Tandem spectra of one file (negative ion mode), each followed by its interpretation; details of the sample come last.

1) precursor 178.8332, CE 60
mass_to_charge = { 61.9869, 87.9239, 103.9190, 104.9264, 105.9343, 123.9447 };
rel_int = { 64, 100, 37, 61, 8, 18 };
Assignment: Reads as inorganic or metal-containing ion. Retention time: 143 s.

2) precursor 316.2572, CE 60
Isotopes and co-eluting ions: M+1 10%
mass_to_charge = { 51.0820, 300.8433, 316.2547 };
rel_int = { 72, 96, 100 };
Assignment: Best ion formula, uncertain: C18H35O4-. What was isolated is the M+1 isotope of that ion. Retention time: 347 s.

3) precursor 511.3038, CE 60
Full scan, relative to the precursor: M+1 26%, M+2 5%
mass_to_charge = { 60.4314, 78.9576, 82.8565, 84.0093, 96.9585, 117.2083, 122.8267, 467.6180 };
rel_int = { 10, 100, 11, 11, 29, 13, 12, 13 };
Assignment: Best ion formula, uncertain: C24H48O9P-. Retention time: 414 s.

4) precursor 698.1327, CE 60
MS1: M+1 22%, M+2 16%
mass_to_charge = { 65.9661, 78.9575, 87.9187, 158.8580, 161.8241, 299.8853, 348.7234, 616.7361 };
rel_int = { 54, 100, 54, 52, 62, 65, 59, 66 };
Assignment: Reads as inorganic or metal-containing ion. Retention time: 440 s.

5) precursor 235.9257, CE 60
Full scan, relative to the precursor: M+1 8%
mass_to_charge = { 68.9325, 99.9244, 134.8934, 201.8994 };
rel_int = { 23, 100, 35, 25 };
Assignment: Reads as inorganic or metal-containing ion. Retention time: 512 s.

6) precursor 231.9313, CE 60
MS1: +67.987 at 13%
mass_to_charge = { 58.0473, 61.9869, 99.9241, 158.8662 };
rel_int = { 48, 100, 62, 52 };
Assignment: Reads as inorganic or metal-containing ion. Retention time: 512 s.

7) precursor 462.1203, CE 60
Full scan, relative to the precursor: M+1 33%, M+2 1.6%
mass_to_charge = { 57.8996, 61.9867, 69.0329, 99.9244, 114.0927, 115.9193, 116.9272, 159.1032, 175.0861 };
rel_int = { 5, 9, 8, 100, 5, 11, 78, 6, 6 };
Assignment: Fragments with one fitting formula: 159.1032 C8H15O3-, 114.0927 C6H12NO-. Retention time: 588 s.

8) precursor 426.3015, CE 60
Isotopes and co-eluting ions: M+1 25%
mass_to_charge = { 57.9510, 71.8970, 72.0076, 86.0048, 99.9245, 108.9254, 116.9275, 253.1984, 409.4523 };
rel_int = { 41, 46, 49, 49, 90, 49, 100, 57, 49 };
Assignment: Best ion formula, uncertain: C27H40NO3-. Some main peaks are unassigned, so the spectrum may be mixed. Retention time: 622 s.

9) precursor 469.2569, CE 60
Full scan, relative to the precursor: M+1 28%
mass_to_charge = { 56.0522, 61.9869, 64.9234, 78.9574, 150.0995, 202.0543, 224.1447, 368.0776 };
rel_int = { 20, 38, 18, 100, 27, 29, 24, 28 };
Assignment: Best ion formula, uncertain: C21H42O9P-. This scan alone may not settle the call. Some main peaks are unassigned, so the spectrum may be mixed. Retention time: 645 s.

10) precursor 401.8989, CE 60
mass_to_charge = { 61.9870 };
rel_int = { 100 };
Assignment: Reads as inorganic or metal-containing ion. Retention time: 711 s.

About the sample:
Mass spectrometer: Thermo Q Exactive Orbitrap
Run type: pooled QC
Run details: chromatography: Reversed phase; ACQUITY UPLC HSS T3 (100 x 2.1mm, 1.8um); material: Feces; duration: 2 weeks
Dataset: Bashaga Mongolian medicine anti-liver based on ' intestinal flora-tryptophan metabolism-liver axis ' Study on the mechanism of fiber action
